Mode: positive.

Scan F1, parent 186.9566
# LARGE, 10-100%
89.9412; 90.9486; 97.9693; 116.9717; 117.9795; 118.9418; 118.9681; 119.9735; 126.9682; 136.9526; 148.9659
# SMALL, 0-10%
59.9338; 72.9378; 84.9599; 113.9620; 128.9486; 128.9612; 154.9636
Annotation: Reads as inorganic or metal-containing ion. (p = 0.80). Observed at 13.3 min.

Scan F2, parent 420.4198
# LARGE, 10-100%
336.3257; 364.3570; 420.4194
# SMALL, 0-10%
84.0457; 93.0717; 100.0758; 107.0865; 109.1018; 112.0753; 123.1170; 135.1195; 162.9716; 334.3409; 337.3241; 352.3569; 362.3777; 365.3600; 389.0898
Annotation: Candidate ion formulas, none certain: C28H54NO+ (53% of fragment height). The first would be C28H53NO as [M+H]+. If C28H54NO+: fragment formulas: 364.3570 C24H46NO+, 362.3777 C25H48N+, 352.3569 C23H46NO+, 336.3257 C22H42NO+, 123.1170 C9H15+, 112.0753 C6H10NO+, 109.1018 C8H13+, 107.0865 C8H11+, 100.0758 C5H10NO+. Neutral losses: C4H8 to 364.3570, C5H8 to 352.3569. Observed at 10.7 min.

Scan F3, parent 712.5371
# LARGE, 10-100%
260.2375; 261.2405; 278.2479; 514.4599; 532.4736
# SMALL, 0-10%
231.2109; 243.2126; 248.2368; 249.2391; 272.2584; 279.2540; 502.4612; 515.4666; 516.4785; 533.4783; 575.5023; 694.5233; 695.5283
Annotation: A weak lead: HexCer 34:3;O3, C40H73NO9, [M+H]+. (p = 0.59). Observed at 9.6 min.
Fragment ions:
- 231.2109: C17H27+
- 248.2368: C17H30N+
- 260.2375: C18H30N+
- 272.2584: C16H34NO2+
- 278.2479: C18H32NO+
- 502.4612: C33H60NO2+
- 515.4666: C31H63O5+
- 516.4785: C34H62NO2+
- 532.4736: C34H62NO3+
- 575.5023: C37H67O4+
- 694.5233: C40H72NO8+ (loss of H2O)

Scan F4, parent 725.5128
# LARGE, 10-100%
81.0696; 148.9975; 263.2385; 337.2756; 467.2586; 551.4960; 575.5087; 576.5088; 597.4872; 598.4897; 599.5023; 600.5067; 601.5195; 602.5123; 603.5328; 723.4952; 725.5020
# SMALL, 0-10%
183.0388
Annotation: Ion C41H74O8P+, likely [M+H]+ of C41H73O8P; structure open. Observed at 10.1 min.

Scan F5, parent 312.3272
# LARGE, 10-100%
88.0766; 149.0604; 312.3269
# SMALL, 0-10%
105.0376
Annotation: Ion formula C20H42NO+; adduct and structure open. This scan alone may not settle the call. Observed at 9.4 min.

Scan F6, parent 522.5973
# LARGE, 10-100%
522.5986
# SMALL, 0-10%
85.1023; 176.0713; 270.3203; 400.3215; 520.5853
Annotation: Ion formula probably C36H76N+. Observed at 10.4 min.

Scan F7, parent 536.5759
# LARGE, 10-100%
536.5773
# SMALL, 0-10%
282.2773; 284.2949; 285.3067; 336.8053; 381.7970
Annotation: Ion formula probably C36H74NO+. Observed at 11.8 min.

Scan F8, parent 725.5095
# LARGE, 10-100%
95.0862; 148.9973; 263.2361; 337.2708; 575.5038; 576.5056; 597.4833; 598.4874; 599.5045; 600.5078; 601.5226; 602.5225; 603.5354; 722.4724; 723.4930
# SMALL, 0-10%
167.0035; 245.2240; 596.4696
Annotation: Ion formula C39H75NaO8P+; adduct and structure open. Likely class: Glycerophospholipids. (p = 0.98). Observed at 10.5 min.
Fragment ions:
- 95.0862: C7H11+
- 148.9973: C2H7NaO4P+
- 263.2361: C18H31O+
- 337.2708: C19H38NaO3+
- 603.5354: C37H72NaO4+

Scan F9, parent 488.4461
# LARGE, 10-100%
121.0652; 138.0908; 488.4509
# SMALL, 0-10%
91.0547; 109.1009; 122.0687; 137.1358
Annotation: Tentatively N-Tetracosanoyltyramine, CCCCCCCCCCCCCCCCCCCCCCCC(=O)NCCc1ccc(O)cc1 or a related isomer (C32H57NO2, [M+H]+). (p = 0.68). Observed at 10.8 min.
Ranked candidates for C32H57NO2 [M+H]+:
- 68% N-Tetracosanoyltyramine, CCCCCCCCCCCCCCCCCCCCCCCC(=O)NCCc1ccc(O)cc1
- 32% other
Fragment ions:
- 91.0547: C7H7+
- 109.1009: C8H13+
- 121.0652: C8H9O+
- 138.0908: C8H12NO+
- 488.4509: precursor

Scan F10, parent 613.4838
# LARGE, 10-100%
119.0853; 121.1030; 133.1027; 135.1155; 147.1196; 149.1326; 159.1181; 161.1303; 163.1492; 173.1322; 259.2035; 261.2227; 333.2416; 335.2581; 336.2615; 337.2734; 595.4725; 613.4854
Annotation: Neutral losses: H2O to 595.4725. By mass alone: 173.1322 C13H17+, 149.1326 C11H17+, 119.0853 C9H11+. Observed at 9.2 min.

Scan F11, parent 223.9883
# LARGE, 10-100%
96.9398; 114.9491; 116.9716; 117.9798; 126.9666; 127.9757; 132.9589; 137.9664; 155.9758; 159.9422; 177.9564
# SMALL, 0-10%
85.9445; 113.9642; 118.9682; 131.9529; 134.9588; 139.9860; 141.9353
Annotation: Reads as inorganic or metal-containing ion. (p = 0.80). Observed at 13.2 min.

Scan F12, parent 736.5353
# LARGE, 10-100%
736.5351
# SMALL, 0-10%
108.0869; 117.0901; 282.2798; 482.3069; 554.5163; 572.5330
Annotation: Ion formula C40H75NNaO9+; adduct and structure open. Another ion of the same compound would help confirm this. Observed at 9.9 min.

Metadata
Source given for the study: food metagenome
Mass spectrometer: maXis
Preparation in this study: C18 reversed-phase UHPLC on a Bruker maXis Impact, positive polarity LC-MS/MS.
Sample metadata: method: maXis Impact C18 RP-UHPLC positive mode; material: shishito pepper; setting: food
Study: GFOP CMI workshop test data
